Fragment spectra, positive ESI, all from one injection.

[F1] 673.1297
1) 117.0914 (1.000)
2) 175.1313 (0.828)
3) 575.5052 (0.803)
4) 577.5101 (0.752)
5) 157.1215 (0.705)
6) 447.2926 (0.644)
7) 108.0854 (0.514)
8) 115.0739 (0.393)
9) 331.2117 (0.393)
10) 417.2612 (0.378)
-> By mass alone: 117.0914 C6H13O2+. No formula scored well. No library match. Eluted at 10.8 min.

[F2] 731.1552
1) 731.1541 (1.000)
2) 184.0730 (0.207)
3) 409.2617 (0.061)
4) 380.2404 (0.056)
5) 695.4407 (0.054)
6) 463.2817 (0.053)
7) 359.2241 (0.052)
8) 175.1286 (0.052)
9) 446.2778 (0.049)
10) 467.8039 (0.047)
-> No formula scored well. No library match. Eluted at 11.6 min.

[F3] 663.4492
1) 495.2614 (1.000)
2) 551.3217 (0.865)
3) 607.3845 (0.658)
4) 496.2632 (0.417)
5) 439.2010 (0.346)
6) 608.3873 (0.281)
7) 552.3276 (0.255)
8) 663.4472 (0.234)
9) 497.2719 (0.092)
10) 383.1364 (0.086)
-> Precursor loses C4H8 to 607.3845. Candidate ion formulas, none certain: C38H63O9+ 0.15. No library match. Eluted at 11.8 min.

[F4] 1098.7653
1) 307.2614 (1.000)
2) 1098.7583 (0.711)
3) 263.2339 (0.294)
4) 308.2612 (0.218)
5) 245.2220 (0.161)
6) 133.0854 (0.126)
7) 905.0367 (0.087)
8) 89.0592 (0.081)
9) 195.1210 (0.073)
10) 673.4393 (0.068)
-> By mass alone: 89.0592 C4H9O2+. No formula scored well. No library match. Eluted at 11.8 min.

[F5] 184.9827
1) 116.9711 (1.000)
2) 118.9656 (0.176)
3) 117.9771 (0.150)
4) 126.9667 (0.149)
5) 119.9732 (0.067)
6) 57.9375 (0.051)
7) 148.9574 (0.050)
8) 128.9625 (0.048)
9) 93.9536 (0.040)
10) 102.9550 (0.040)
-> Reads as inorganic or metal-containing ion. Estimated probability 0.80. Eluted at 11.9 min.

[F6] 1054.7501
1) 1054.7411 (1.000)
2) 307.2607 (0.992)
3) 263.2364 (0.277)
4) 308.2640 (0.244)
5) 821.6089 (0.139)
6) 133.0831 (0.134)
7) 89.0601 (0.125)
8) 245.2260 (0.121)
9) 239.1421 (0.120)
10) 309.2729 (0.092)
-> By mass alone: 89.0601 C4H9O2+. No formula scored well. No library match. Eluted at 12.5 min.

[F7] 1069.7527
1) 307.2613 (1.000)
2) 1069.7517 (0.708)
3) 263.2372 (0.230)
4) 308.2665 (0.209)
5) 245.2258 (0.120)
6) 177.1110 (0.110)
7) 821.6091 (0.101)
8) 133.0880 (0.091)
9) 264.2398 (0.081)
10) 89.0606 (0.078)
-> By mass alone: 89.0606 C4H9O2+. No formula scored well. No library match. Eluted at 12.6 min.

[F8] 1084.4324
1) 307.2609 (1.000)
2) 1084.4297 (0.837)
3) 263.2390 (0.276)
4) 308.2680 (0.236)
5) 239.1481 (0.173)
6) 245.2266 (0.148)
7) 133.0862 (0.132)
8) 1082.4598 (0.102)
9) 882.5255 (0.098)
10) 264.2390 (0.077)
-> By mass alone: 133.0862 C6H13O3+. No formula scored well. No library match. Eluted at 13.0 min.

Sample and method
Source given for the study: food metagenome
MS platform: maXis
Preparation in this study: Ethanol extraction of food samples; C18 reversed-phase UHPLC on a Bruker maXis Impact, positive-mode LC-MS/MS.
Run details: food group: Other_meats_based_zoo; material: crocadilian diet - Large 95; method: C18 RP-UHPLC, positive mode, maXis Impact; extract: ethanol
Project: GFOP - Food - Plate15 grain
Accession: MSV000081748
